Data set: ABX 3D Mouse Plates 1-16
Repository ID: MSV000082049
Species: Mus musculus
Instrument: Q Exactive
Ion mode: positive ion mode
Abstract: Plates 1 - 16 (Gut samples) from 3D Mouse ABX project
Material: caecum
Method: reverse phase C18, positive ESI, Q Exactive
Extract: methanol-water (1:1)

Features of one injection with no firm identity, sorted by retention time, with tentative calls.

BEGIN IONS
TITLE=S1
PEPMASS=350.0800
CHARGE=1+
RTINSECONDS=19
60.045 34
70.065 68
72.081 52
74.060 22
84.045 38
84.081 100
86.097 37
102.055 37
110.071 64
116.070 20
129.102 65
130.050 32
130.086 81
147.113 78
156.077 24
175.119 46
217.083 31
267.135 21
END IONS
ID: Candidate ion formulas, none certain: C15H16N3O5S+, score 0.75. Top candidate: [M+H]+ of C15H15N3O5S. Under C15H16N3O5S+: assigned ions: 156.077 C6H10N3O2+, 130.050 C5H8NO3+, 116.070 C5H10NO2+, 110.071 C5H8N3+, 102.055 C4H8NO2+, 84.081 C5H10N+, 84.045 C4H6NO+, 74.060 C3H8NO+, 72.081 C4H10N+, 70.065 C4H8N+, 60.045 C2H6NO+.

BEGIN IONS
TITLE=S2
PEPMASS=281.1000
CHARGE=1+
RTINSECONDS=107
70.065 6 C4H8N+
72.081 3
84.081 9 C5H10N+
86.097 10
120.066 3
120.081 12
136.062 100 C5H6N5+
162.041 46 C6H4N5O+
281.099 7 C10H13N6O4+ precursor
END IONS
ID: [M+H]+ of C10H12N6O4; best candidate, uncertain: 3-hydroxy-2-(7H-purin-6-ylcarbamoylamino)butanoic acid, CC(O)C(NC(=O)Nc1ncnc2nc[nH]c12)C(=O)O. Estimated probability 0.64.
Candidates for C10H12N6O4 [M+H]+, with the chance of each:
64% 3-hydroxy-2-(7H-purin-6-ylcarbamoylamino)butanoic acid, CC(O)C(NC(=O)Nc1ncnc2nc[nH]c12)C(=O)O
36% something else

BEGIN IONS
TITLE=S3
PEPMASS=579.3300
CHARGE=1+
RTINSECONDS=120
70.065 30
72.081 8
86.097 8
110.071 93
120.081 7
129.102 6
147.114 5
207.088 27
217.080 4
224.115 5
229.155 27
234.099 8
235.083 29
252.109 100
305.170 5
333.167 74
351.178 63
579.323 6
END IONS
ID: Low-mass fragments fit 120.081 C8H10N+, 110.071 C5H8N3+, 86.097 C5H12N+, 72.081 C4H10N+, 70.065 C4H8N+.

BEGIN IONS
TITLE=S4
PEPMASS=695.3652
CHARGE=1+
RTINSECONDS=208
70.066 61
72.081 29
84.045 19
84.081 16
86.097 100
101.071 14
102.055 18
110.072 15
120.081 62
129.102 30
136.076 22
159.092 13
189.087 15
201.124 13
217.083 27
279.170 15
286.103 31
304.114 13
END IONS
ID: Low-mass fragments fit 159.092 C10H11N2+, 120.081 C8H10N+, 110.072 C5H8N3+, 102.055 C4H8NO2+, 101.071 C4H9N2O+, 86.097 C5H12N+, 84.081 C5H10N+, 84.045 C4H6NO+, 72.081 C4H10N+, 70.066 C4H8N+.

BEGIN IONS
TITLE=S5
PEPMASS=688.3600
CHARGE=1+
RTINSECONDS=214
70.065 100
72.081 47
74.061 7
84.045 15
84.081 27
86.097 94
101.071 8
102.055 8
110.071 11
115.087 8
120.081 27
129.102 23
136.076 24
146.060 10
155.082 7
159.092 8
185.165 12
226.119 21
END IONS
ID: Low-mass fragments fit 159.092 C10H11N2+, 155.082 C7H11N2O2+, 136.076 C8H10NO+, 120.081 C8H10N+, 115.087 C5H11N2O+, 110.071 C5H8N3+, 102.055 C4H8NO2+, 101.071 C4H9N2O+, 86.097 C5H12N+, 84.081 C5H10N+, 84.045 C4H6NO+, 74.061 C3H8NO+, 72.081 C4H10N+, 70.065 C4H8N+.

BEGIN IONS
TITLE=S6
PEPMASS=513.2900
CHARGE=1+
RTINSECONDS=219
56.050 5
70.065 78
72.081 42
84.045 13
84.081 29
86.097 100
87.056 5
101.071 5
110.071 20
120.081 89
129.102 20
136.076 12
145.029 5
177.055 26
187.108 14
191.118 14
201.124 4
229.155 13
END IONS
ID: Low-mass fragments fit 136.076 C8H10NO+, 120.081 C8H10N+, 110.071 C5H8N3+, 86.097 C5H12N+, 84.081 C5H10N+, 84.045 C4H6NO+, 72.081 C4H10N+, 70.065 C4H8N+.

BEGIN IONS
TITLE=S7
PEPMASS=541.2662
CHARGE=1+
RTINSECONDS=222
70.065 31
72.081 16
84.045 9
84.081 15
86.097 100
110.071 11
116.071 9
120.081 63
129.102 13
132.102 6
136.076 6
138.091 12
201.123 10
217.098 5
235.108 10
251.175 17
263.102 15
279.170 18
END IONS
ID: Low-mass fragments fit 138.091 C8H12NO+, 132.102 C6H14NO2+, 120.081 C8H10N+, 116.071 C5H10NO2+, 110.071 C5H8N3+, 86.097 C5H12N+, 84.081 C5H10N+, 84.045 C4H6NO+, 72.081 C4H10N+, 70.065 C4H8N+.

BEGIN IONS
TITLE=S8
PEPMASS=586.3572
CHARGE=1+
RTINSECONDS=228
70.066 100 C4H8N+
72.081 14 C4H10N+
84.044 9 C4H6NO+
84.081 10 C5H10N+
86.097 75 C5H12N+
110.071 6 C5H8N3+
120.081 42 C8H10N+
129.102 11
136.076 10 C8H10NO+
183.149 23 C10H19N2O+
199.181 6 C11H23N2O+
201.124 13 C9H17N2O3+
211.144 22 C11H19N2O2+
217.134 9 C13H17N2O+
229.122 8 C15H17O2+
229.155 71 C11H21N2O3+
342.204 8
358.213 7 C20H28N3O3+
END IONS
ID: C31H48N5O6+; most likely C31H47N5O6 as [M+H]+. No structure assigned. Estimated probability 0.79.

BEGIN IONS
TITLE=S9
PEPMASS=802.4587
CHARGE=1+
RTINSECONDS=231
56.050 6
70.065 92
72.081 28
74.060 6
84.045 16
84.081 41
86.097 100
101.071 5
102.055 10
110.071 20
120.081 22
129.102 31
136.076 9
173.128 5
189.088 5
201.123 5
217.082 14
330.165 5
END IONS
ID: Low-mass fragments fit 136.076 C8H10NO+, 120.081 C8H10N+, 110.071 C5H8N3+, 102.055 C4H8NO2+, 101.071 C4H9N2O+, 86.097 C5H12N+, 84.081 C5H10N+, 84.045 C4H6NO+, 74.060 C3H8NO+, 72.081 C4H10N+, 70.065 C4H8N+, 56.050 C3H6N+.

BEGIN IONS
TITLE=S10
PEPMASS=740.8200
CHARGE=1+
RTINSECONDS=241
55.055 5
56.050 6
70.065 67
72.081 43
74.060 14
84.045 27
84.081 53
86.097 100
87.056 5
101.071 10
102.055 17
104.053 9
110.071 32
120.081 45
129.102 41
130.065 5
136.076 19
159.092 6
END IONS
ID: Low-mass fragments fit 159.092 C10H11N2+, 136.076 C8H10NO+, 130.065 C9H8N+, 120.081 C8H10N+, 110.071 C5H8N3+, 102.055 C4H8NO2+, 101.071 C4H9N2O+, 87.056 C3H7N2O+, 86.097 C5H12N+, 84.081 C5H10N+, 84.045 C4H6NO+, 74.060 C3H8NO+, 72.081 C4H10N+, 70.065 C4H8N+, 56.050 C3H6N+, 55.055 C4H7+.

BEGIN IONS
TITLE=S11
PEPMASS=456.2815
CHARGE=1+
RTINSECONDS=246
59.050 6 C3H7O+
70.065 100
72.081 11
84.045 3
86.097 21
101.071 4
115.087 32
130.065 3
131.070 11 C6H11O3+
132.102 5
165.091 6 C10H13O2+
182.130 3
198.124 16
226.119 74
245.046 3
325.188 14 C17H27NO5+•
END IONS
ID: Tentative composition C20H42NO10+. A better scan would help confirm this. Estimated probability 0.86.

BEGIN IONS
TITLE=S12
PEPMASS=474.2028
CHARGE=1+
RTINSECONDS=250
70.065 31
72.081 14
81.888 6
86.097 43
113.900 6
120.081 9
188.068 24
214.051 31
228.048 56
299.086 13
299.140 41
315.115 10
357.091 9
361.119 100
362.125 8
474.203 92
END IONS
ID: Low-mass fragments fit 120.081 C8H10N+, 86.097 C5H12N+, 72.081 C4H10N+, 70.065 C4H8N+.

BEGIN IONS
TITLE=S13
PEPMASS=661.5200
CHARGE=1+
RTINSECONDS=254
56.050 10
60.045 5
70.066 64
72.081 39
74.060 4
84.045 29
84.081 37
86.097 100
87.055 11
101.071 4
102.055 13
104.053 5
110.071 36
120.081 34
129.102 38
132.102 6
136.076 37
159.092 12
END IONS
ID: Low-mass fragments fit 159.092 C10H11N2+, 136.076 C8H10NO+, 132.102 C6H14NO2+, 120.081 C8H10N+, 110.071 C5H8N3+, 102.055 C4H8NO2+, 87.055 C3H7N2O+, 86.097 C5H12N+, 84.081 C5H10N+, 84.045 C4H6NO+, 72.081 C4H10N+, 70.066 C4H8N+, 56.050 C3H6N+.

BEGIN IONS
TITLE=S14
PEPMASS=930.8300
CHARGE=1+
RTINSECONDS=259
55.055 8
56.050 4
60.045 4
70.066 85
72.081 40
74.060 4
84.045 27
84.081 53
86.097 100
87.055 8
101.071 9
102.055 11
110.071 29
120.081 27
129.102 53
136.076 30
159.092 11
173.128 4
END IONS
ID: Low-mass fragments fit 159.092 C10H11N2+, 136.076 C8H10NO+, 120.081 C8H10N+, 110.071 C5H8N3+, 102.055 C4H8NO2+, 101.071 C4H9N2O+, 87.055 C3H7N2O+, 86.097 C5H12N+, 84.081 C5H10N+, 84.045 C4H6NO+, 72.081 C4H10N+, 70.066 C4H8N+, 55.055 C4H7+.

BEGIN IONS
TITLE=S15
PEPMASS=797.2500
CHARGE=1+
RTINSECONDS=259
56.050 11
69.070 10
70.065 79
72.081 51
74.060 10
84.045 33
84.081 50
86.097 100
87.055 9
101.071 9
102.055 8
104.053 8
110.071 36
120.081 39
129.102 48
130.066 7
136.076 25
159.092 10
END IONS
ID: Low-mass fragments fit 159.092 C10H11N2+, 136.076 C8H10NO+, 130.066 C9H8N+, 120.081 C8H10N+, 110.071 C5H8N3+, 102.055 C4H8NO2+, 101.071 C4H9N2O+, 87.055 C3H7N2O+, 86.097 C5H12N+, 84.081 C5H10N+, 84.045 C4H6NO+, 74.060 C3H8NO+, 72.081 C4H10N+, 70.065 C4H8N+, 69.070 C5H9+, 56.050 C3H6N+.
